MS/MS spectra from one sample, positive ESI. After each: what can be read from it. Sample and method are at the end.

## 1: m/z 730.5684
184.0921	2
339.2496	3
364.2442	100	C21H34NO4+
365.1860	3
367.2950	31	C19H44O4P+
392.2822	14
418.3002	3
589.6269	2
712.5623	16	C41H79NO6P+ (loss of H2O)
Assignment: Ion C41H81NO7P+, likely [M+H]+ of C41H80NO7P; structure open. Likely class: Glycerophospholipids. A better scan would help confirm this. (p = 0.78). RT = 60.1 min

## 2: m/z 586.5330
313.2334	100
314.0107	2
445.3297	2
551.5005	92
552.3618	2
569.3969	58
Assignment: Ion formula probably C35H72NO5+. A better scan would help confirm this. Some main peaks are unassigned, so the spectrum may be mixed. RT = 60.2 min

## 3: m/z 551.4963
95.0849	77	C7H11+
96.0882	2
97.1006	24	C7H13+
109.1004	53	C8H13+
111.1161	8	C8H15+
123.1160	31	C9H15+
125.1316	5	C9H17+
137.1314	14	C10H17+
139.1472	2
151.1469	6	C11H19+
165.1624	4	C12H21+
179.1779	2
221.2246	7	C16H29+
239.2348	34	C16H31O+
551.4989	100	C35H67O4+ (precursor)
Assignment: Ion formula C35H67O4+; adduct and structure open. Likely class: Glycerolipids. (p = 1.00). RT = 60.2 min

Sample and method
Organism or sample type: Mus musculus
Method: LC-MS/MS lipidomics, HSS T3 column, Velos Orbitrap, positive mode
Strain: C57BL/6J
Material: lung
Title: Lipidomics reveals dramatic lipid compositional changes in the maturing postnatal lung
Tags: lipidomics, metabolomics, lung, development, proteomics
Repository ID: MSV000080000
